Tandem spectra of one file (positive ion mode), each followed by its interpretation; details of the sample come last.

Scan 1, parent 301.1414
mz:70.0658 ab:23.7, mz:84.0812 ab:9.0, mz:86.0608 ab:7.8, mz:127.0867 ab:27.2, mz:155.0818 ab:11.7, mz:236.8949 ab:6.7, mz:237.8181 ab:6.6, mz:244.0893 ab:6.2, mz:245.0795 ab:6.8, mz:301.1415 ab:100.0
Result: Ion formula probably C14H17N6O2+. This scan alone may not settle the call. Retention 11.3 min.
Annotated peaks: 70.0658 = C4H8N+; 84.0812 = C5H10N+; 86.0608 = C4H8NO+; 127.0867 = C6H11N2O+; 155.0818 = C7H11N2O2+; 245.0795 = C10H9N6O2+ loss of C4H8; 301.1415 = precursor
Ranked candidates for C14H16N6O2 [M+H]+: CC1(C)NC(=O)N(CCn2nnc(-c3ccccc3)n2)C1=O 13%; none of these 87%

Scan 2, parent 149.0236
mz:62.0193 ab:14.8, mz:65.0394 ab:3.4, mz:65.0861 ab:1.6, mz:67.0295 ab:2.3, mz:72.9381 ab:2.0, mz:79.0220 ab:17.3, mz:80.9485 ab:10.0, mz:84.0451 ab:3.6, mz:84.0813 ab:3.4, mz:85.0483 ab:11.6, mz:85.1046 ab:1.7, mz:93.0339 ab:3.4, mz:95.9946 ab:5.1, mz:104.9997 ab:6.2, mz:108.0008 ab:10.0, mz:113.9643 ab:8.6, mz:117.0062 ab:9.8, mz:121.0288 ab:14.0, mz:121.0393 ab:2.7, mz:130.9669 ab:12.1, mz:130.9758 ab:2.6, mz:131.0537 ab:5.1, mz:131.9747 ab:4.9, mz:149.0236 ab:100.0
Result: Losses from the precursor: CO to 121.0288. By mass alone: 93.0339 C6H5O+, 84.0451 C4H6NO+, 67.0295 C3H3N2+. Retention 11.3 min.

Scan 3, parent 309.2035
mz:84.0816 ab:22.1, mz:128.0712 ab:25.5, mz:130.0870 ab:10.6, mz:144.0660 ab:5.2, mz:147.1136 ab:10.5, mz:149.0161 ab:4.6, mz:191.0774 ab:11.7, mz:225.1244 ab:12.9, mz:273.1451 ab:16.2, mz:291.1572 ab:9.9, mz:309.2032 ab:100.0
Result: By mass alone: 147.1136 C6H15N2O2+, 130.0870 C6H12NO2+. Retention 11.6 min.

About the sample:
Instrument: Q Exactive
This injection: method: C18 reverse phase, positive ESI, Q Exactive; run type: medium control; treatment: chemical mixture added; extract: methanol-water 1:1; time: 6 h
Dataset: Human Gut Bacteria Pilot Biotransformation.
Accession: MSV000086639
